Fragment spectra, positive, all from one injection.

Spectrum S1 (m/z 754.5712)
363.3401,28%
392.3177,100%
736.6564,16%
Best ion formula, uncertain: C43H81NO7P+. This scan alone may not settle the call. Elutes at 22.5 min.

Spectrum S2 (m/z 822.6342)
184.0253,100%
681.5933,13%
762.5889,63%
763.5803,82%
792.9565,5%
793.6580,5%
Best ion formula, uncertain: C48H89NO7P+. This scan alone may not settle the call. Elutes at 22.4 min.

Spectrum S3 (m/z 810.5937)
146.9816,100% = C2H5NaO4P+
184.0731,25%
467.2525,6% = C23H41NaO6P+
605.5495,50% = C39H73O4+
606.5532,8%
627.5308,81%
628.5358,12%
751.5231,27% = C41H77NaO8P+ loss of C3H9N
752.5291,4%
810.5977,10% = C44H86NNaO8P+ (precursor)
Best ion formula, uncertain: C44H86NNaO8P+. This scan alone may not settle the call. Elutes at 22.1 min.

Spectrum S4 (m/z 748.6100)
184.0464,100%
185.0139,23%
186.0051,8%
Best ion formula, uncertain: C42H85NO7P+. The selected precursor is its M+2 isotope peak. Elutes at 21.7 min.

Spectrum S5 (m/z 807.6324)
146.9816,11% = C2H5NaO4P+
624.5673,100%
625.5716,8%
748.5602,38% = C42H80NNaO6P+ loss of C3H9N
Tentatively the lipid SM 40:2;O2 (C45H89N2O6P, [M+Na]+). Elutes at 22.3 min.

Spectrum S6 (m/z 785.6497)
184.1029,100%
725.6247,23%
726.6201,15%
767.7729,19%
Best ion formula, uncertain: C45H90N2O6P+. This scan alone may not settle the call. Elutes at 22.0 min.

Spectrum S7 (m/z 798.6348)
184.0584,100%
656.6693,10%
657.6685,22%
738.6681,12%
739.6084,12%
Composition C46H89NO7P+; not identified further. This scan alone may not settle the call. Elutes at 22.5 min.

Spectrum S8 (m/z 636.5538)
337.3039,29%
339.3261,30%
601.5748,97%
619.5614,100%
Reads as inorganic or metal-containing ion. Elutes at 22.5 min.

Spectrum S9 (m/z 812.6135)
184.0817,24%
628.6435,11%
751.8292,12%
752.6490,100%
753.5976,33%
Best ion formula, uncertain: C46H87NO8P+. Some main peaks are unassigned, so the spectrum may be mixed. Elutes at 22.0 min.

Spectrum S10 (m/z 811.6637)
184.1114,100% = C13H14N+
184.9884,6%
752.6425,16%
753.6164,5% = C45H86O6P+ loss of C2H6N2
793.7648,15%
794.7390,10%
Probably SM 42:3;O2, C47H91N2O6P, as [M+H]+. This scan alone may not settle the call. Elutes at 22.2 min.

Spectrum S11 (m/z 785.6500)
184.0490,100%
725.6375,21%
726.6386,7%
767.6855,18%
Probably SM 40:2;O2, C45H89N2O6P, as [M+H]+. Elutes at 22.5 min.

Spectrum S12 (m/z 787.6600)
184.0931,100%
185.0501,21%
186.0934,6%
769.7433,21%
Best ion formula, uncertain: C45H90N2O6P+. The selected precursor is its M+2 isotope peak. Elutes at 22.0 min.

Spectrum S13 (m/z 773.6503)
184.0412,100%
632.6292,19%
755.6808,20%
Best ion formula, uncertain: C44H90N2O6P+. Elutes at 22.5 min.

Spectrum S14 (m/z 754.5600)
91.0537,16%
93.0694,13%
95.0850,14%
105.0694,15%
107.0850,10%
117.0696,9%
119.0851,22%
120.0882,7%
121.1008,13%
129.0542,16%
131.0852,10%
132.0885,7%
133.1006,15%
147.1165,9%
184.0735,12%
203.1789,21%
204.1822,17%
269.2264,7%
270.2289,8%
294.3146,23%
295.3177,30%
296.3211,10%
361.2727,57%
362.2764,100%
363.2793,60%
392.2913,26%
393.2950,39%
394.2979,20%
Fragments with one fitting formula: 147.1165 C11H15+, 133.1006 C10H13+, 131.0852 C10H11+, 129.0542 C6H9O3+, 121.1008 C9H13+, 119.0851 C9H11+, 117.0696 C9H9+, 107.0850 C8H11+, 105.0694 C8H9+, 95.0850 C7H11+, 93.0694 C7H9+, 91.0537 C7H7+. Commonly read as 91.0537 (benzyl or tropylium), though other structures fit. Formula: undetermined. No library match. Elutes at 21.9 min.

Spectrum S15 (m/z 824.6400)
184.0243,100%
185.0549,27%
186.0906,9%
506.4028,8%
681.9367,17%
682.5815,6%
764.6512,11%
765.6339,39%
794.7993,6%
Best ion formula, uncertain: C48H89NO7P+. The selected precursor is its M+2 isotope peak. Elutes at 21.8 min.

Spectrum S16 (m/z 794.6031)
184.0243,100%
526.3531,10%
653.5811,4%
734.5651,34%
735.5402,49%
Best ion formula, uncertain: C46H85NO7P+. Elutes at 21.6 min.

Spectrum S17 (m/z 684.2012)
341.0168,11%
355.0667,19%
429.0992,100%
Reads as siloxane background ion. This scan alone may not settle the call. Elutes at 21.8 min.

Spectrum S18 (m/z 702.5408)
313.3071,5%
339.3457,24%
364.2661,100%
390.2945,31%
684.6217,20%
Composition C39H77NO7P+; not identified further. This scan alone may not settle the call. Elutes at 21.8 min.

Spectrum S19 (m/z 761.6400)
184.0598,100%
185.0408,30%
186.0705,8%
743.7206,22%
Best ion formula, uncertain: C43H88N2O6P+. The selected precursor is its M+2 isotope peak. Elutes at 22.1 min.

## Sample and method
Species: Homo sapiens
Mass spectrometer: LTQ Velos ETD
Sample: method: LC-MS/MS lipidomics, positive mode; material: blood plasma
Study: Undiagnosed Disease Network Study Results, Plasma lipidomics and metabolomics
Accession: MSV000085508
